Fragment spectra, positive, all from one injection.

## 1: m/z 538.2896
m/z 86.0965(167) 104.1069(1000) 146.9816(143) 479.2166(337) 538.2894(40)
A weak lead: LPC 18:4, C26H46NO7P, [M+Na]+. It comes off at 332 s.
Peak formulas, by exact mass: m/z 538.2894 precursor; m/z 479.2166 C23H37NaO7P+ loss of C3H9N; m/z 146.9816 C2H5NaO4P+; m/z 104.1069 C5H14NO+; m/z 86.0965 C5H12N+

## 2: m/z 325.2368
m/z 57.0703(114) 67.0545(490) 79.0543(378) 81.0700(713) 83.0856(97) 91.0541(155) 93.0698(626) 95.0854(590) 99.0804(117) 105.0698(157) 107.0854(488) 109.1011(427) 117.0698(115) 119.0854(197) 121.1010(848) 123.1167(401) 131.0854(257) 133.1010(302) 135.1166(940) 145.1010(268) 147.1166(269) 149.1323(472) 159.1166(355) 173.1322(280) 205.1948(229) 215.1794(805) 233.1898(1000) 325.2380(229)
Likely the lipid MG 16:3 (C19H32O4, [M+H]+). It comes off at 333 s.
Peak formulas, by exact mass: m/z 325.2380 precursor; m/z 233.1898 C16H25O+ loss of C3H8O3; m/z 215.1794 C16H23+; m/z 205.1948 C15H25+; m/z 173.1322 C13H17+; m/z 159.1166 C12H15+; m/z 149.1323 C11H17+; m/z 147.1166 C11H15+; m/z 145.1010 C11H13+; m/z 135.1166 C10H15+; m/z 133.1010 C10H13+; m/z 131.0854 C10H11+; m/z 123.1167 C9H15+; m/z 121.1010 C9H13+; m/z 119.0854 C9H11+; m/z 117.0698 C9H9+; m/z 109.1011 C8H13+; m/z 107.0854 C8H11+; m/z 105.0698 C8H9+; m/z 99.0804 C6H11O+; m/z 95.0854 C7H11+; m/z 93.0698 C7H9+; m/z 91.0541 C7H7+; m/z 83.0856 C6H11+; m/z 81.0700 C6H9+; m/z 79.0543 C6H7+; m/z 67.0545 C5H7+; m/z 57.0703 C4H9+

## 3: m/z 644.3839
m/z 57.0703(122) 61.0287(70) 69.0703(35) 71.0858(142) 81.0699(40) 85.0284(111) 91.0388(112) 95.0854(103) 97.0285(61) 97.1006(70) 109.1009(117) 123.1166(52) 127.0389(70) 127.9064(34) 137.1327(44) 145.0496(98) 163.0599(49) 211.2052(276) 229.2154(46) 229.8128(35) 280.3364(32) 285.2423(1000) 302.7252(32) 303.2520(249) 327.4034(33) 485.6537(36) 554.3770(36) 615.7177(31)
Ion formula probably C29H58NO14+. It comes off at 335 s.
Peak formulas, by exact mass: m/z 303.2520 C17H35O4+; m/z 285.2423 C17H33O3+; m/z 229.2154 C14H29O2+; m/z 211.2052 C14H27O+; m/z 163.0599 C6H11O5+; m/z 145.0496 C6H9O4+; m/z 137.1327 C10H17+; m/z 127.0389 C6H7O3+; m/z 123.1166 C9H15+; m/z 109.1009 C8H13+; m/z 97.1006 C7H13+; m/z 97.0285 C5H5O2+; m/z 95.0854 C7H11+; m/z 91.0388 C3H7O3+; m/z 85.0284 C4H5O2+; m/z 71.0858 C5H11+; m/z 61.0287 C2H5O2+; m/z 57.0703 C4H9+

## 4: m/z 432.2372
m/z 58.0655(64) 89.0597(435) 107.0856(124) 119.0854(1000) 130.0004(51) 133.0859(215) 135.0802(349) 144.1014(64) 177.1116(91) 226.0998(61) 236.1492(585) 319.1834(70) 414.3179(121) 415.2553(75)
Ion formula probably C24H34NO6+. A better scan would help confirm this. It comes off at 336 s.
Peak formulas, by exact mass: m/z 236.1492 C10H22NO5+; m/z 135.0802 C9H11O+; m/z 119.0854 C9H11+; m/z 107.0856 C8H11+

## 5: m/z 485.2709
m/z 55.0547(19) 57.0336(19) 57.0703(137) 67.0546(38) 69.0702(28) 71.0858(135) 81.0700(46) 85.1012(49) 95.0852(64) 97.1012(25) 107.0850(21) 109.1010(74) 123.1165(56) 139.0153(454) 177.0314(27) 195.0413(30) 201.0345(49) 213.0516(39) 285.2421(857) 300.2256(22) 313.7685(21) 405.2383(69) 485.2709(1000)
Small ions: 123.1165 C9H15+, 109.1010 C8H13+, 95.0852 C7H11+, 85.1012 C6H13+, 81.0700 C6H9+, 71.0858 C5H11+, 57.0703 C4H9+. No formula scored well. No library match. It comes off at 338 s.

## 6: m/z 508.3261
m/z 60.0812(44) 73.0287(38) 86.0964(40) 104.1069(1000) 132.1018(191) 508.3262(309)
Likely CCC=CCC=CCC=CCC=CCC=CCC(=O)OCC(O)COC(OCC[N+](C)(C)C)C(=O)[O-] or a close isomer (C28H45NO7, [M+H]+). It comes off at 338 s.
Ranked candidates for C28H45NO7 [M+H]+: CCC=CCC=CCC=CCC=CCC=CCC(=O)OCC(O)COC(OCC[N+](C)(C)C)C(=O)[O-] 71%; something else 29%
Peak formulas, by exact mass: m/z 508.3262 precursor; m/z 132.1018 C6H14NO2+; m/z 104.1069 C5H14NO+; m/z 60.0812 C3H10N+

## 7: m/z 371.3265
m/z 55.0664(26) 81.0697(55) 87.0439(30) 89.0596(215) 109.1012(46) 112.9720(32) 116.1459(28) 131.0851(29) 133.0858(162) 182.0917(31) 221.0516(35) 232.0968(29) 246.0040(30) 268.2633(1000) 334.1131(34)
Ion formula probably C21H43N2O3+. A better scan would help confirm this. It comes off at 339 s.
Peak formulas, by exact mass: m/z 268.2633 C17H34NO+; m/z 109.1012 C8H13+; m/z 81.0697 C6H9+

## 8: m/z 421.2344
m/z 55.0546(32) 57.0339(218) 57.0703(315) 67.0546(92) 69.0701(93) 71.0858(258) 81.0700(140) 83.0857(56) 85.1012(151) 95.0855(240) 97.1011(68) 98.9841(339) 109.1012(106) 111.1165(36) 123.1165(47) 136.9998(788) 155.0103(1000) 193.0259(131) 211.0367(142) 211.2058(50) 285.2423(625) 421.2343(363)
Likely the lipid LPG 14:0 (C20H41O9P, [M+H-2H2O]+). It comes off at 340 s.
Peak formulas, by exact mass: m/z 421.2343 precursor; m/z 285.2423 C17H33O3+; m/z 211.2058 C14H27O+; m/z 211.0367 C6H12O6P+; m/z 193.0259 C6H10O5P+; m/z 155.0103 C3H8O5P+; m/z 136.9998 C3H6O4P+; m/z 123.1165 C9H15+; m/z 109.1012 C8H13+; m/z 98.9841 H4O4P+; m/z 97.1011 C7H13+; m/z 95.0855 C7H11+; m/z 85.1012 C6H13+; m/z 83.0857 C6H11+; m/z 81.0700 C6H9+; m/z 71.0858 C5H11+; m/z 69.0701 C5H9+; m/z 67.0546 C5H7+; m/z 57.0703 C4H9+; m/z 57.0339 C3H5O+

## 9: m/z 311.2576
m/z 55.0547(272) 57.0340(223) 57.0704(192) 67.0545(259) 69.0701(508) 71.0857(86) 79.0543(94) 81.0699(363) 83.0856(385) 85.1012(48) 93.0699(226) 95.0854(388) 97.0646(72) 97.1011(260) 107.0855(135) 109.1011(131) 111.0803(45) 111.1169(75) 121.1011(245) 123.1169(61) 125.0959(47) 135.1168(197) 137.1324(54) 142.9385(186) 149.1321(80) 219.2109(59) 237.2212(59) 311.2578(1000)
A weak lead: MG 16:1, C19H36O4, [M+H-H2O]+. It comes off at 342 s.
Peak formulas, by exact mass: m/z 311.2578 precursor; m/z 237.2212 C16H29O+ loss of C3H6O2; m/z 219.2109 C16H27+ loss of C3H8O3; m/z 149.1321 C11H17+; m/z 137.1324 C10H17+; m/z 135.1168 C10H15+; m/z 125.0959 C8H13O+; m/z 123.1169 C9H15+; m/z 121.1011 C9H13+; m/z 111.1169 C8H15+; m/z 111.0803 C7H11O+; m/z 109.1011 C8H13+; m/z 107.0855 C8H11+; m/z 97.1011 C7H13+; m/z 97.0646 C6H9O+; m/z 95.0854 C7H11+; m/z 93.0699 C7H9+; m/z 85.1012 C6H13+; m/z 83.0856 C6H11+; m/z 81.0699 C6H9+; m/z 79.0543 C6H7+; m/z 71.0857 C5H11+; m/z 69.0701 C5H9+; m/z 67.0545 C5H7+; m/z 57.0704 C4H9+; m/z 57.0340 C3H5O+; m/z 55.0547 C4H7+

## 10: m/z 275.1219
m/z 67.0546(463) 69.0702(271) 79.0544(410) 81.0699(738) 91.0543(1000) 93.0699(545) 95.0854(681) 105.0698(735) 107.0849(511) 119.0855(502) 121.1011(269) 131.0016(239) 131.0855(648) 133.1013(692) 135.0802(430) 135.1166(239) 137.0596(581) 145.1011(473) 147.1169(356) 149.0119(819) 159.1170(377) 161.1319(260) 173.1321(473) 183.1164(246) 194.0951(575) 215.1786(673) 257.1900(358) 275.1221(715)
Small ions: 173.1321 C13H17+, 161.1319 C12H17+, 159.1170 C12H15+, 147.1169 C11H15+, 145.1011 C11H13+, 135.1166 C10H15+, 135.0802 C9H11O+, 133.1013 C10H13+, 131.0855 C10H11+, 121.1011 C9H13+, 119.0855 C9H11+, 107.0849 C8H11+, 105.0698 C8H9+, 95.0854 C7H11+, 93.0699 C7H9+, 91.0543 C7H7+, 81.0699 C6H9+, 79.0544 C6H7+, 69.0702 C5H9+, 67.0546 C5H7+. Often a marker: 91.0543 (benzyl or tropylium); isomers are possible. No formula scored well. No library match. It comes off at 344 s.

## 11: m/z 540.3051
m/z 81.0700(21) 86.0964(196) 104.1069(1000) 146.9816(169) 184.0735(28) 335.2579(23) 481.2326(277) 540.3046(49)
C26H48NNaO7P+; most likely C26H48NO7P as [M+Na]+. No structure assigned. Likely class: Glycerophospholipids. It comes off at 344 s.
Peak formulas, by exact mass: m/z 540.3046 precursor; m/z 481.2326 C23H39NaO7P+ loss of C3H9N; m/z 146.9816 C2H5NaO4P+; m/z 104.1069 C5H14NO+; m/z 86.0964 C5H12N+

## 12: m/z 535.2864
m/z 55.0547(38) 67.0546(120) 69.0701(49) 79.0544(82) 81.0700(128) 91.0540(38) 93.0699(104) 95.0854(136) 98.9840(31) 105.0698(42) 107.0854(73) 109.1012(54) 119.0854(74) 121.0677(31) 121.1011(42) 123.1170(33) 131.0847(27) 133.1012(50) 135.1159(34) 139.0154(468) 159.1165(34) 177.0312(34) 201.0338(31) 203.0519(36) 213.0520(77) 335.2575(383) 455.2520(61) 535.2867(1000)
Small ions: 159.1165 C12H15+, 133.1012 C10H13+, 123.1170 C9H15+, 121.1011 C9H13+, 119.0854 C9H11+, 109.1012 C8H13+, 107.0854 C8H11+, 105.0698 C8H9+, 95.0854 C7H11+, 93.0699 C7H9+, 91.0540 C7H7+, 81.0700 C6H9+, 79.0544 C6H7+, 69.0701 C5H9+, 67.0546 C5H7+, 55.0547 C4H7+. Tentative formulas, best first: C27H44NaO9+ 0.20. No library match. It comes off at 346 s.

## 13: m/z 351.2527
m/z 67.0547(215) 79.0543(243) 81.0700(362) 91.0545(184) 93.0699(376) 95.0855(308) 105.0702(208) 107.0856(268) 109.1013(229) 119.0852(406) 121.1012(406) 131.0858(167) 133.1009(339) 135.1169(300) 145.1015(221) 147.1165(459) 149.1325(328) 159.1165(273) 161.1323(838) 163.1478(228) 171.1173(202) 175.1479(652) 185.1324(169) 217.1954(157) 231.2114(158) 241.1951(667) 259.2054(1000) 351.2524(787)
Likely the lipid MG 18:4 (C21H34O4, [M+H]+). It comes off at 346 s.
Peak formulas, by exact mass: m/z 351.2524 precursor; m/z 259.2054 C18H27O+ loss of C3H8O3; m/z 241.1951 C18H25+; m/z 231.2114 C17H27+; m/z 217.1954 C16H25+; m/z 185.1324 C14H17+; m/z 175.1479 C13H19+; m/z 171.1173 C13H15+; m/z 163.1478 C12H19+; m/z 161.1323 C12H17+; m/z 159.1165 C12H15+; m/z 149.1325 C11H17+; m/z 147.1165 C11H15+; m/z 145.1015 C11H13+; m/z 135.1169 C10H15+; m/z 133.1009 C10H13+; m/z 131.0858 C10H11+; m/z 121.1012 C9H13+; m/z 119.0852 C9H11+; m/z 109.1013 C8H13+; m/z 107.0856 C8H11+; m/z 105.0702 C8H9+; m/z 95.0855 C7H11+; m/z 93.0699 C7H9+; m/z 91.0545 C7H7+; m/z 81.0700 C6H9+; m/z 79.0543 C6H7+; m/z 67.0547 C5H7+

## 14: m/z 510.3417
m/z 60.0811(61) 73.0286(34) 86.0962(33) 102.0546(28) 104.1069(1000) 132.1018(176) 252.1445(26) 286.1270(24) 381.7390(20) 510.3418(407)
Tentatively LDGCC 18:4, CCC=CCC=CCC=CCC=CCCCCC(=O)OCC(O)COC(OCC[N+](C)(C)C)C(=O)[O-] or a related isomer (C28H47NO7, [M+H]+). Likely class: Fatty Acyls. It comes off at 347 s.
Ranked candidates for C28H47NO7 [M+H]+: LDGCC 18:4, CCC=CCC=CCC=CCC=CCCCCC(=O)OCC(O)COC(OCC[N+](C)(C)C)C(=O)[O-] 54%; something else 46%
Peak formulas, by exact mass: m/z 510.3418 precursor; m/z 132.1018 C6H14NO2+; m/z 104.1069 C5H14NO+; m/z 60.0811 C3H10N+

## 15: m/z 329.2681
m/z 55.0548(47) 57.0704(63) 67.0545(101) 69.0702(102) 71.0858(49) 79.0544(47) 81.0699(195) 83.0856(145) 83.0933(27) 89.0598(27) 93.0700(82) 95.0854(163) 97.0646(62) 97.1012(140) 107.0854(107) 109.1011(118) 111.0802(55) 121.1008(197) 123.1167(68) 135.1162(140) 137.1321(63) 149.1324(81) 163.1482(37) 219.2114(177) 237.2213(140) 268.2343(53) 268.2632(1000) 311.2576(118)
The ion is C19H37O4+. It comes off at 347 s.
Peak formulas, by exact mass: m/z 311.2576 C19H35O3+ loss of H2O; m/z 237.2213 C16H29O+ loss of C3H8O3; m/z 219.2114 C16H27+; m/z 149.1324 C11H17+; m/z 137.1321 C10H17+; m/z 135.1162 C10H15+; m/z 123.1167 C9H15+; m/z 121.1008 C9H13+; m/z 111.0802 C7H11O+; m/z 109.1011 C8H13+; m/z 107.0854 C8H11+; m/z 97.1012 C7H13+; m/z 97.0646 C6H9O+; m/z 95.0854 C7H11+; m/z 93.0700 C7H9+; m/z 83.0856 C6H11+; m/z 81.0699 C6H9+; m/z 79.0544 C6H7+; m/z 71.0858 C5H11+; m/z 69.0702 C5H9+; m/z 67.0545 C5H7+; m/z 57.0704 C4H9+; m/z 55.0548 C4H7+

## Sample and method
Source given for the study: environmental samples
Instrument: Q Exactive
Preparation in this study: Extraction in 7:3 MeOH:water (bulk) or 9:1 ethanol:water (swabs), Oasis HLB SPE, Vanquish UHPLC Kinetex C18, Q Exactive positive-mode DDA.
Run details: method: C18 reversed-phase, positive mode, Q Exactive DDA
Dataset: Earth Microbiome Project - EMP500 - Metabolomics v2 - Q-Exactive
